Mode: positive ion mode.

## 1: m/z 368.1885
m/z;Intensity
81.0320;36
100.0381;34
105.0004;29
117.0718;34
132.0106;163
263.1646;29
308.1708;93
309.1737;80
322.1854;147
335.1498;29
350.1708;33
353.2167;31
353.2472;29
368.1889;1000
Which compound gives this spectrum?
The ion is C19H30NO4S+. A better scan would help confirm this. tR 4.5 min.

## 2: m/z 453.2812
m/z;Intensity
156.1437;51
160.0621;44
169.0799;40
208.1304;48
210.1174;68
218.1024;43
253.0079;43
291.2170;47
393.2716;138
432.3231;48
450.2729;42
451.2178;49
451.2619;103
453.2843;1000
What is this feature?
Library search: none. No confident formula. Small ions: 160.0621 C7H6N5+. tR 4.4 min.

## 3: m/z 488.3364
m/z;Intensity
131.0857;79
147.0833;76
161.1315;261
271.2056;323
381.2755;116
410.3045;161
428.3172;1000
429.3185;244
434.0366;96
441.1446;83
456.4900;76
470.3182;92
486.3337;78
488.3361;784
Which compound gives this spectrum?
Tentative composition C29H46NO5+. tR 4.5 min.

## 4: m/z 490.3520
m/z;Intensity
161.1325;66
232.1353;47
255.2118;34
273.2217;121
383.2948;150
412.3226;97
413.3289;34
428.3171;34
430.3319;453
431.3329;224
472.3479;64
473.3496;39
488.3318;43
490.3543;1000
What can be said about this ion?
Ion C29H48NO5+, likely [M+H]+ of C29H47NO5; structure open. Class: Steroids and steroid derivatives. tR 4.3 min.
Peak formulas, by exact mass: 161.1325 = C12H17+; 273.2217 = C19H29O+; 383.2948 = C26H39O2+; 428.3171 = C27H42NO3+; 430.3319 = C27H44NO3+; 490.3543 = C29H48NO5+ (precursor)
Structure candidates for C29H47NO5 [M+H]+, most likely first: CC(=O)OC1CC(CO)CNC12OC1CC3C4CCC5CC(O)CCC5(C)C4CCC3(C)C1C2C (in silico): 0.15; CC(=O)OC1CCC2(C)C(CCC3C2CCC2(C)C3CC3OC4(NCC(CO)CC4O)C(C)C32)C1 (in silico): 0.03; something else: 0.82

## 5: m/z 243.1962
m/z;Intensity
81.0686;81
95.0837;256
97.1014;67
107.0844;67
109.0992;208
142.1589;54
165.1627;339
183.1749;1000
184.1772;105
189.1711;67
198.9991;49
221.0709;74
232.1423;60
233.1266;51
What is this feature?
Tentative composition C14H27O3+. A better scan would help confirm this. tR 4.7 min.
Peak formulas, by exact mass: 97.1014 = C7H13+; 183.1749 = C12H23O+

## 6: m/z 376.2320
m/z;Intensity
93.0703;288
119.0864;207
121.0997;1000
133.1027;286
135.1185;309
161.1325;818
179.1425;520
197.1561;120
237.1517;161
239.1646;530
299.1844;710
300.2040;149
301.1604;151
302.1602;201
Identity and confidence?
The ion is C18H34NO7+. A better scan would help confirm this. tR 4.8 min.
Peak formulas, by exact mass: 93.0703 = C7H9+; 119.0864 = C9H11+; 161.1325 = C12H17+; 179.1425 = C12H19O+; 239.1646 = C14H23O3+; 299.1844 = C16H27O5+; 302.1602 = C14H24NO6+

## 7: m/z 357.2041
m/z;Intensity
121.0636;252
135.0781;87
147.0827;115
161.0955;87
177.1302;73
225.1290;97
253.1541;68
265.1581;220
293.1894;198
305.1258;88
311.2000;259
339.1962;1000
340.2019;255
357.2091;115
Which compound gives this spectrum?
Tentative composition C20H30NaO4+. Another ion of the same compound would help confirm this. tR 4.2 min.

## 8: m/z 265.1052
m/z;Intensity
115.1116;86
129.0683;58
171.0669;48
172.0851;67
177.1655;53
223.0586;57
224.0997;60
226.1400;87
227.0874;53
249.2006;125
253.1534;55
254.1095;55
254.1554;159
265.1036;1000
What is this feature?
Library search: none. No confident formula. Mass differences fit C3H6 to 223.0586. Small ions: 171.0669 C9H7N4+, 115.1116 C7H15O+. tR 4.6 min.

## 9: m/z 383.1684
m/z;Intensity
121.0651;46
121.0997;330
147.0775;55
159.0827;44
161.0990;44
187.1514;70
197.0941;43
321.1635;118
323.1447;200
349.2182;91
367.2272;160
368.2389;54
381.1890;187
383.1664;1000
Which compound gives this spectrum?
Tentative composition C17H28NaO8+. A better scan would help confirm this. tR 4.7 min.

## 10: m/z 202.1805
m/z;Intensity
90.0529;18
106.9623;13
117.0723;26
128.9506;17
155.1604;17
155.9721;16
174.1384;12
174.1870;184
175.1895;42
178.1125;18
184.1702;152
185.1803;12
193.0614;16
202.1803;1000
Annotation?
The ion is C11H24NO2+. A better scan would help confirm this. tR 4.4 min.

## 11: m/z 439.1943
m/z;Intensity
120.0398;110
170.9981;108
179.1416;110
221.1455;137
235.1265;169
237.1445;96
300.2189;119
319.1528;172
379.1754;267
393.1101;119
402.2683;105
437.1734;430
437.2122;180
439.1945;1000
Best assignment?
Tentative composition C20H32NaO9+. A better scan would help confirm this. tR 4.4 min.

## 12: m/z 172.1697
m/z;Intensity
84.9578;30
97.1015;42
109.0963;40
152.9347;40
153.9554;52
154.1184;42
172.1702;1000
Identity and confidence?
Tentative composition C10H22NO+. tR 4.7 min.

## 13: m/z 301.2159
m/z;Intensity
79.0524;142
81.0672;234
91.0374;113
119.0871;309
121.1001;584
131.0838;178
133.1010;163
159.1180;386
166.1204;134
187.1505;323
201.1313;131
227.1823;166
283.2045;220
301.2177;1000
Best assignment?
The ion is C20H29O2+. tR 4.7 min.

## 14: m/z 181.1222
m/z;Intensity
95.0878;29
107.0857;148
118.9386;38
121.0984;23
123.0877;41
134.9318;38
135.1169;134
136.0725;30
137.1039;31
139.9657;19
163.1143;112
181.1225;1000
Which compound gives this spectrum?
The ion is C11H17O2+. A better scan would help confirm this. tR 4.3 min.

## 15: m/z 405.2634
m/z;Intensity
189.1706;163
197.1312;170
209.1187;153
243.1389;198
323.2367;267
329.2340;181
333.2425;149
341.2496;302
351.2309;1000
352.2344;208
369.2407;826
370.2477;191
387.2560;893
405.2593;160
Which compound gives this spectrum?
Ion C24H37O5+, likely [M+H]+ of C24H36O5; structure open. tR 4.2 min.

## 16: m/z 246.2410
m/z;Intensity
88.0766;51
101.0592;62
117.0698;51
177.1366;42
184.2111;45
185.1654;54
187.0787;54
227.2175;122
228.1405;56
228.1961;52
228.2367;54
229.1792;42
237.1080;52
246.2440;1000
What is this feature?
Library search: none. No confident formula. tR 4.3 min.

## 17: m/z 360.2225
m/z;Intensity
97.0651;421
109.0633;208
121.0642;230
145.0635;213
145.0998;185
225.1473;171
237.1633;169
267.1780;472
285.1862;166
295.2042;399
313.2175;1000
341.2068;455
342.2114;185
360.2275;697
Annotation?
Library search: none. No confident formula. Small ions: 121.0642 C8H9O+, 97.0651 C6H9O+. tR 4.4 min.

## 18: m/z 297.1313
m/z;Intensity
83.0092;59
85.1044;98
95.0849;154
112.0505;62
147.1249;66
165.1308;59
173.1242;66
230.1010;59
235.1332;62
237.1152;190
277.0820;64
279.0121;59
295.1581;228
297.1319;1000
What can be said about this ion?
Tentative composition C13H22NaO6+. A better scan would help confirm this. tR 4.4 min.

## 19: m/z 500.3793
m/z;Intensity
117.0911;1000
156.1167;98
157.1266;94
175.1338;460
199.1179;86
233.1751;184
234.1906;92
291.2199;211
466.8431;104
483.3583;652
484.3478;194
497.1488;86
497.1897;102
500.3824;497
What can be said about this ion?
Tentatively PPG (8), CC(O)COC(C)COC(C)COC(C)COC(C)COC(C)COC(C)COC(C)CO (C24H50O9, [M+NH4]+). tR 4.5 min.

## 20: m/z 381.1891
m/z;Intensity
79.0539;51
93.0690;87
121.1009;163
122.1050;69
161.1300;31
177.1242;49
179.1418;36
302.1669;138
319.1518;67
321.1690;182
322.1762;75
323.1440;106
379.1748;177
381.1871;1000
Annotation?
Tentative composition C18H30NaO7+. A better scan would help confirm this. tR 4.8 min.

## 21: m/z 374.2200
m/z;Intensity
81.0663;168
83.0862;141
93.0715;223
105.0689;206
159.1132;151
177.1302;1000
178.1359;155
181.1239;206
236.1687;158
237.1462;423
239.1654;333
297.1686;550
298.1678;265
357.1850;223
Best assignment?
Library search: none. No confident formula. Small ions: 159.1132 C7H15N2O2+. tR 4.7 min.

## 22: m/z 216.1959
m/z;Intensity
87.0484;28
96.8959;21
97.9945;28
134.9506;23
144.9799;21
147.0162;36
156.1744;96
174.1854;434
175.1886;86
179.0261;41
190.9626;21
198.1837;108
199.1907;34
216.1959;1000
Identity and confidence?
Ion C12H26NO2+, likely [M+H]+ of C12H25NO2; structure open. A better scan would help confirm this. tR 4.6 min.
Peak formulas, by exact mass: 156.1744 = C10H22N+; 174.1854 = C10H24NO+; 216.1959 = C12H26NO2+ (precursor)
Structure candidates for C12H25NO2 [M+H]+, most likely first: CC(=O)NCCCCCCCCCCO (in silico): 0.13; CCCCCCCCN(CCO)C(C)=O (in silico): 0.04; something else: 0.83

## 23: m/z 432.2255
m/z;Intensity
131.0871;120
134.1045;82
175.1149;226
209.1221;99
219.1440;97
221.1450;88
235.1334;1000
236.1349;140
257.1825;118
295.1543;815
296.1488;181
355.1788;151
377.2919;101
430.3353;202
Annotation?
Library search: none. No confident formula. tR 4.4 min.

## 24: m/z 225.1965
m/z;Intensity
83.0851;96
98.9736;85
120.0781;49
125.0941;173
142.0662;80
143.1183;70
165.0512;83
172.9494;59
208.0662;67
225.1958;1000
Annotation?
Tentative composition C13H25N2O+. A better scan would help confirm this. tR 4.7 min.

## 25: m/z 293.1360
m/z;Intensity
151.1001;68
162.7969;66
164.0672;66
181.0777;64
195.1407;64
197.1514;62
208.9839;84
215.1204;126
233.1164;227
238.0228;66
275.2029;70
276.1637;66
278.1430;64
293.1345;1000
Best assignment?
Tentative composition C14H22NaO5+. tR 4.3 min.

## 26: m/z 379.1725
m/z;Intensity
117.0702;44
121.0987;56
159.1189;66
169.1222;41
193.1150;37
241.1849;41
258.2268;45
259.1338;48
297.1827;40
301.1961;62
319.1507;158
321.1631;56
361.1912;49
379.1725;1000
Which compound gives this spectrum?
Tentative composition C18H28NaO7+. tR 4.6 min.

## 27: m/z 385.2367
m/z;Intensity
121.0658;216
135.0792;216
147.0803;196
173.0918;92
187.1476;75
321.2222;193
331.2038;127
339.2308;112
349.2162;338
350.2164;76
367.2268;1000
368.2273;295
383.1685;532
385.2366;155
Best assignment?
The ion is C24H33O4+. A better scan would help confirm this. tR 4.7 min.
Peak formulas, by exact mass: 147.0803 = C10H11O+; 187.1476 = C14H19+; 321.2222 = C23H29O+; 339.2308 = C23H31O2+; 349.2162 = C24H29O2+; 367.2268 = C24H31O3+; 385.2366 = C24H33O4+ (precursor)
Structure candidates for C24H32O4 [M+H]+, most likely first: CC12C=CC(=O)C=C1CCC1C2CCC2(C)C1C1CCC1C2(O)CCC(=O)O: 0.04; CC(=O)OCC(=O)C1C(C)CC2C3CCC4=CC(=O)C=CC4(C)C3CCC21C: 0.04; CC(=O)OC1(C(C)=O)CCC2C3CC(C)C4=CC(=O)C=CC4(C)C3CCC21C: 0.04; CC(=O)C12OC(C)(C)OC1CC1C3CCC4=CC(=O)C=CC4(C)C3CCC12C: 0.03; CC(C=CC(=O)O)C1CCC2C3CCC4=CC(=O)C=CC4(C)C3CC(O)C12C: 0.03; something else: 0.82

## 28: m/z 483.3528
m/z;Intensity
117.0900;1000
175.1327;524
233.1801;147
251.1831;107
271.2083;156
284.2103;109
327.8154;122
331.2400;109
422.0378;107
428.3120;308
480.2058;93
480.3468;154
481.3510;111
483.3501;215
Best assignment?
[M+H]+ of C24H50O9, probably PPG (8), CC(O)COC(C)COC(C)COC(C)COC(C)COC(C)COC(C)COC(C)CO. Class: Organooxygen compounds. tR 4.5 min.
Peak formulas, by exact mass: 117.0900 = C6H13O2+; 175.1327 = C9H19O3+; 483.3501 = C24H51O9+ (precursor)
Structure candidates for C24H50O9 [M+H]+, most likely first: PPG (8), CC(O)COC(C)COC(C)COC(C)COC(C)COC(C)COC(C)COC(C)CO: 0.79; something else: 0.21

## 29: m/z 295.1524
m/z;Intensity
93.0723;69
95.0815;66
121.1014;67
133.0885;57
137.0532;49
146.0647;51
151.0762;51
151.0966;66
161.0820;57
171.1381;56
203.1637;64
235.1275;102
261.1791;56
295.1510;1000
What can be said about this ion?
Tentative composition C14H24NaO5+. A better scan would help confirm this. tR 4.5 min.

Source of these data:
Sample origin: Homo sapiens
Acquired on: maXis
Study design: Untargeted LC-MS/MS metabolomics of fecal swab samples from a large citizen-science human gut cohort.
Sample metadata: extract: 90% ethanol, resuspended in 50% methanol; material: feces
Title: AmericanGut3K dataset
Keywords: Fecal
